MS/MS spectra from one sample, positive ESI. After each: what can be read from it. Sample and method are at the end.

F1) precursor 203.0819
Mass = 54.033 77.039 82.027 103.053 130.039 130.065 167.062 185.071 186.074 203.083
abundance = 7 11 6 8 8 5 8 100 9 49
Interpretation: Likely Vasicinone, O=c1c2ccccc2nc2n1CCC2O (C11H10N2O2, [M+H]+). Class: Diazanaphthalenes. A better scan would help confirm this. tR 14.2 min.
Structure candidates for C11H10N2O2 [M+H]+, most likely first: Vasicinone, O=c1c2ccccc2nc2n1CCC2O (0.80); something else (0.20)
Fragment ions: 203.083: C11H11N2O2+ (precursor); 185.071: C11H9N2O+ loss of H2O; 130.065: C9H8N+ loss of C2H3NO2; 77.039: C6H5+ phenyl

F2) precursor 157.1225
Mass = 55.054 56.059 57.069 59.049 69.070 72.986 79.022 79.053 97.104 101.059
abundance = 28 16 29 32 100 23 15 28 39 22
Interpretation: Ion formula C9H17O2+; adduct and structure open. A better scan would help confirm this. tR 14.3 min.
Fragment ions: 101.059: C5H9O2+ loss of C4H8; 69.070: C5H9+ loss of C4H8O2; 59.049: C3H7O+ loss of C6H10O; 57.069: C4H9+; 55.054: C4H7+

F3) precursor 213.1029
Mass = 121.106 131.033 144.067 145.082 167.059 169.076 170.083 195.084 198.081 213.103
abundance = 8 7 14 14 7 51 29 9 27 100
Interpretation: Ion formula C13H13N2O+; adduct and structure open. A better scan would help confirm this. tR 14.3 min.

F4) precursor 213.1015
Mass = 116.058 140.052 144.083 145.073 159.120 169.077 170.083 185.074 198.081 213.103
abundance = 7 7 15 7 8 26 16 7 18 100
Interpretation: Ion formula C13H13N2O+; adduct and structure open. A better scan would help confirm this. tR 14.3 min.

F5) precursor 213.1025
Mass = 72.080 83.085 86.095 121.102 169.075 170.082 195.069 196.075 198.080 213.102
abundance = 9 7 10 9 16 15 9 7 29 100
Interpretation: Ion C13H13N2O+, likely [M+H]+ of C13H12N2O; structure open. tR 14.3 min.

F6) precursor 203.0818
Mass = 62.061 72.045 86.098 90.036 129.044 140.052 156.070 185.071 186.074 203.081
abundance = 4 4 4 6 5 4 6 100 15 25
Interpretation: Likely Vasicinone, O=c1c2ccccc2nc2n1CCC2O (C11H10N2O2, [M+H]+). Class: Diazanaphthalenes. A better scan would help confirm this. tR 14.4 min.
Structure candidates for C11H10N2O2 [M+H]+, most likely first: Vasicinone, O=c1c2ccccc2nc2n1CCC2O (0.82); something else (0.18)
Fragment ions: 203.081: C11H11N2O2+ (precursor); 185.071: C11H9N2O+ loss of H2O; 129.044: C8H5N2+ loss of C3H6O2; 72.045: C3H6NO+

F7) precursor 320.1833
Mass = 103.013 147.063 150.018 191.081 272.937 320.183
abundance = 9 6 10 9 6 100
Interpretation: Ion formula C16H27NNaO4+; adduct and structure open. Another ion of the same compound would help confirm this. tR 14.4 min.

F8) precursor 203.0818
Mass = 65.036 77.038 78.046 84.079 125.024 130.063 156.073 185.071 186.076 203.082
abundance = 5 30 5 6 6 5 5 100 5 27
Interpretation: Likely Vasicinone, O=c1c2ccccc2nc2n1CCC2O (C11H10N2O2, [M+H]+). Class: Diazanaphthalenes. A better scan would help confirm this. tR 14.4 min.
Structure candidates for C11H10N2O2 [M+H]+, most likely first: Vasicinone, O=c1c2ccccc2nc2n1CCC2O (0.81); something else (0.19)
Fragment ions: 203.082: C11H11N2O2+ (precursor); 185.071: C11H9N2O+ loss of H2O; 77.038: C6H5+ phenyl

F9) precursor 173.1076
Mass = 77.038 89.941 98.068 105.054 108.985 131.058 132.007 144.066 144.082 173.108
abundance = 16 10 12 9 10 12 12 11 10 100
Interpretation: Tentative composition C11H13N2+. tR 14.4 min.

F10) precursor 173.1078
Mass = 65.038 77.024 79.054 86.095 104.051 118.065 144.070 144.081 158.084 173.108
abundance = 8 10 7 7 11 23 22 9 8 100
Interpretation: Tentative composition C11H13N2+. tR 14.5 min.

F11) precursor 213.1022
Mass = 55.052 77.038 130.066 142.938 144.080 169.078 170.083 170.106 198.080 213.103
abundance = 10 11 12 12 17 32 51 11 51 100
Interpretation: Ion C13H13N2O+, likely [M+H]+ of C13H12N2O; structure open. tR 14.5 min.

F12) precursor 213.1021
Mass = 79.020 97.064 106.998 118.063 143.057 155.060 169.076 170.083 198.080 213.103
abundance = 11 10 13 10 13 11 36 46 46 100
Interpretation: Ion C13H13N2O+, likely [M+H]+ of C13H12N2O; structure open. A better scan would help confirm this. tR 14.5 min.
Structure candidates for C13H12N2O [M+H]+, most likely first: Harmine, COc1ccc2c(c1)[nH]c1c(C)nccc12 (0.35); 6-Methoxyharman, COc1ccc2[nH]c3c(C)nccc3c2c1 (0.06); something else (0.59)
Fragment ions: 213.103: C13H13N2O+ (precursor); 198.080: C12H10N2O+•; 169.076: C11H9N2+ loss of C2H4O; 155.060: C10H7N2+ loss of C3H6O; 97.064: C6H9O+

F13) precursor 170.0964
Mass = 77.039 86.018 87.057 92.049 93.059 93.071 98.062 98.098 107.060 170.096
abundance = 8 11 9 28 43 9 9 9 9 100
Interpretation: Ion formula C12H12N+; adduct and structure open. tR 14.5 min.

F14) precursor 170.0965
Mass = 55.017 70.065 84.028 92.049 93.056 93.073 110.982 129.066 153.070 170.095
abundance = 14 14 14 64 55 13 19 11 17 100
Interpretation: Ion formula C12H12N+; adduct and structure open. tR 14.5 min.

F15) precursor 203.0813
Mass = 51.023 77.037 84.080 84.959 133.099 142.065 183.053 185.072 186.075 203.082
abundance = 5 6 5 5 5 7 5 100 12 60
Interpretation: [M+H]+ of C11H10N2O2; best candidate, uncertain: Vasicinone, O=c1c2ccccc2nc2n1CCC2O. A better scan would help confirm this. tR 14.6 min.
Structure candidates for C11H10N2O2 [M+H]+, most likely first: Vasicinone, O=c1c2ccccc2nc2n1CCC2O (0.57); something else (0.43)
Fragment ions: 203.082: C11H11N2O2+ (precursor); 185.072: C11H9N2O+ loss of H2O; 142.065: C10H8N+ loss of CH3NO2; 51.023: C4H3+

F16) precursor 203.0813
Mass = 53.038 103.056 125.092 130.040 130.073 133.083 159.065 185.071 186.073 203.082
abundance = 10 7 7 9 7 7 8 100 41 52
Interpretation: Likely Vasicinone, O=c1c2ccccc2nc2n1CCC2O (C11H10N2O2, [M+H]+). Class: Diazanaphthalenes. A better scan would help confirm this. tR 14.6 min.
Structure candidates for C11H10N2O2 [M+H]+, most likely first: Vasicinone, O=c1c2ccccc2nc2n1CCC2O (0.83); something else (0.17)
Fragment ions: 203.082: C11H11N2O2+ (precursor); 185.071: C11H9N2O+ loss of H2O; 53.038: C4H5+

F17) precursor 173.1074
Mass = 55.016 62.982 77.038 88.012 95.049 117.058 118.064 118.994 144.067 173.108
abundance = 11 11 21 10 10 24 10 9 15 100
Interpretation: Tentative composition C11H13N2+. tR 14.7 min.

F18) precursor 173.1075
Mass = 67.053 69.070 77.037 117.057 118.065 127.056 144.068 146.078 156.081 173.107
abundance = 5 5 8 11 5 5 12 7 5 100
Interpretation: Tentative composition C11H13N2+. tR 14.7 min.
Fragment ions: 173.107: C11H13N2+ (precursor); 156.081: C11H10N+ loss of NH3; 144.068: C9H8N2+•; 118.065: C8H8N+ loss of C3H5N; 117.057: C8H7N+•; 69.070: C5H9+

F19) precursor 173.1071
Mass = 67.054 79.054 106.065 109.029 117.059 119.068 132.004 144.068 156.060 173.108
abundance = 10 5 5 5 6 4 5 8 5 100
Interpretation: Ion formula C11H13N2+; adduct and structure open. tR 14.7 min.

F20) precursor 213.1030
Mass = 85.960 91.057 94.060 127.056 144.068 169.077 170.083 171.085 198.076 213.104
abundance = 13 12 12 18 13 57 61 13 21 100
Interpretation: Ion formula C13H13N2O+; adduct and structure open. A better scan would help confirm this. tR 14.7 min.

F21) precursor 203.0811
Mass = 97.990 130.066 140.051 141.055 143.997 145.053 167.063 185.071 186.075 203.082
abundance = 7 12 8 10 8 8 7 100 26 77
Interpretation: Likely Vasicinone, O=c1c2ccccc2nc2n1CCC2O (C11H10N2O2, [M+H]+). Class: Diazanaphthalenes. A better scan would help confirm this. tR 14.8 min.
Structure candidates for C11H10N2O2 [M+H]+, most likely first: Vasicinone, O=c1c2ccccc2nc2n1CCC2O (0.82); something else (0.18)
Fragment ions: 203.082: C11H11N2O2+ (precursor); 185.071: C11H9N2O+ loss of H2O

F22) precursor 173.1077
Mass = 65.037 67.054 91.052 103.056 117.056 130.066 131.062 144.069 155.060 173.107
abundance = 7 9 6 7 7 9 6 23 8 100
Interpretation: Tentative composition C11H13N2+. tR 14.9 min.

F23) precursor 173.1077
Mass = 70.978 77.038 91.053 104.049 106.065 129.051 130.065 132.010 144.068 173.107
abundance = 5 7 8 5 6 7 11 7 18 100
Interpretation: Tentative composition C11H13N2+. tR 14.9 min.
Fragment ions: 173.107: C11H13N2+ (precursor); 144.068: C9H8N2+•; 130.065: C9H8N+ loss of C2H5N; 106.065: C7H8N+ loss of C4H5N; 104.049: C7H6N+ loss of C4H7N; 77.038: C6H5+ loss of C5H8N2

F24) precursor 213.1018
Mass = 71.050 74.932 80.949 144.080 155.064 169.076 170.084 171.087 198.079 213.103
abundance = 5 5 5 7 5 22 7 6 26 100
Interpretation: Ion C13H13N2O+, likely [M+H]+ of C13H12N2O; structure open. A better scan would help confirm this. tR 14.9 min.
Structure candidates for C13H12N2O [M+H]+, most likely first: Harmine, COc1ccc2c(c1)[nH]c1c(C)nccc12 (0.34); 7-methoxy-1-methyl-2H-pyrido[3,4-b]indole, COc1ccc2c3cc[nH]c(C)c-3nc2c1 (0.16); 6-Methoxyharman, COc1ccc2[nH]c3c(C)nccc3c2c1 (0.16); something else (0.34)
Fragment ions: 213.103: C13H13N2O+ (precursor); 198.079: C12H10N2O+•; 170.084: C11H10N2+•; 169.076: C11H9N2+ loss of C2H4O; 71.050: C4H7O+

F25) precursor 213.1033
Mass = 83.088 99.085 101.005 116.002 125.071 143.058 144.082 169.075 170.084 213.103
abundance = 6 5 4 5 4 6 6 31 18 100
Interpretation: Ion formula C13H13N2O+; adduct and structure open. A better scan would help confirm this. tR 14.9 min.

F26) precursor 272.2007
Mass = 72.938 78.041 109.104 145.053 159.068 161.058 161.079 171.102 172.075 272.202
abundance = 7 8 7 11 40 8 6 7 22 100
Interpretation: Tentatively 2-Nonylquinolin-4(1h)-One, CCCCCCCCCc1cc(=O)c2ccccc2[nH]1 or a related isomer (C18H25NO, [M+H]+). tR 15.0 min.

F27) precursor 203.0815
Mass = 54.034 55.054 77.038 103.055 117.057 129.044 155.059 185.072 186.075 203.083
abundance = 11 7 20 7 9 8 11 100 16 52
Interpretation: [M+H]+ of C11H10N2O2; best candidate, uncertain: Vasicinone, O=c1c2ccccc2nc2n1CCC2O. Class: Diazanaphthalenes. tR 15.0 min.
Structure candidates for C11H10N2O2 [M+H]+, most likely first: Vasicinone, O=c1c2ccccc2nc2n1CCC2O (0.58); something else (0.42)
Fragment ions: 203.083: C11H11N2O2+ (precursor); 185.072: C11H9N2O+ loss of H2O; 129.044: C8H5N2+ loss of C3H6O2; 103.055: C8H7+; 77.038: C6H5+; 55.054: C4H7+; 54.034: C3H4N+

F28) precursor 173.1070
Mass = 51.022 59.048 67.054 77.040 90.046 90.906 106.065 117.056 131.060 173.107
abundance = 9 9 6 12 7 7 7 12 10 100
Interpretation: Tentative composition C11H13N2+. tR 15.1 min.

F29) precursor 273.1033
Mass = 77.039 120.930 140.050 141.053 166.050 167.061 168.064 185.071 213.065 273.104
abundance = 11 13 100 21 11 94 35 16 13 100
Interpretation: Low-mass fragments fit 167.061 C11H7N2+, 140.050 C10H6N+, 77.039 C6H5+. tR 15.1 min.

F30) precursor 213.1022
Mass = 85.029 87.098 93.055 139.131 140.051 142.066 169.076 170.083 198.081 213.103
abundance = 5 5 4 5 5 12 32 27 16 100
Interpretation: Tentatively Harmine, COc1ccc2c(c1)[nH]c1c(C)nccc12 or a related isomer (C13H12N2O, [M+H]+). tR 15.2 min.
Structure candidates for C13H12N2O [M+H]+, most likely first: Harmine, COc1ccc2c(c1)[nH]c1c(C)nccc12 (0.39); 6-Methoxyharman, COc1ccc2[nH]c3c(C)nccc3c2c1 (0.11); something else (0.50)
Fragment ions: 213.103: C13H13N2O+ (precursor); 170.083: C11H10N2+•; 169.076: C11H9N2+ loss of C2H4O; 142.066: C10H8N+ loss of C3H5NO

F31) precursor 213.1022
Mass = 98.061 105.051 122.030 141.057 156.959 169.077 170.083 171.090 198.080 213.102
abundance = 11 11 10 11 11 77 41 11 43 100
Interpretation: Ion C13H13N2O+, likely [M+H]+ of C13H12N2O; structure open. tR 15.2 min.

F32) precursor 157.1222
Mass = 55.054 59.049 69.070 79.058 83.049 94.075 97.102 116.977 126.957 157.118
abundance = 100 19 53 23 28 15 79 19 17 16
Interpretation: Ion C9H17O2+, likely [M+H]+ of C9H16O2; structure open. tR 15.2 min.
Fragment ions: 97.102: C7H13+ loss of C2H4O2; 83.049: C5H7O+ loss of C4H10O; 69.070: C5H9+ loss of C4H8O2; 59.049: C3H7O+ loss of C6H10O; 55.054: C4H7+

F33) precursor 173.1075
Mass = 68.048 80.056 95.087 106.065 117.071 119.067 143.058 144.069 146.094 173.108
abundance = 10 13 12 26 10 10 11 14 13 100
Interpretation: Ion formula C11H13N2+; adduct and structure open. tR 15.2 min.

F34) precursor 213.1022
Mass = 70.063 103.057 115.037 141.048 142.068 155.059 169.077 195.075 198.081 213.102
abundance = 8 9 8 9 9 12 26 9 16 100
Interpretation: Tentatively Harmine, COc1ccc2c(c1)[nH]c1c(C)nccc12 or a related isomer (C13H12N2O, [M+H]+). tR 15.2 min.

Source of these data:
Organism: Pseudomonas aeruginosa
Instrument: timsTOF Pro
Sample metadata: medium: LB medium; method: reversed-phase C18 LC-MS, ESI positive, timsTOF Pro; strain: isolate CH2682; time: grown to OD600 about 2; material: bacterial cell pellet; extract: methanol
Data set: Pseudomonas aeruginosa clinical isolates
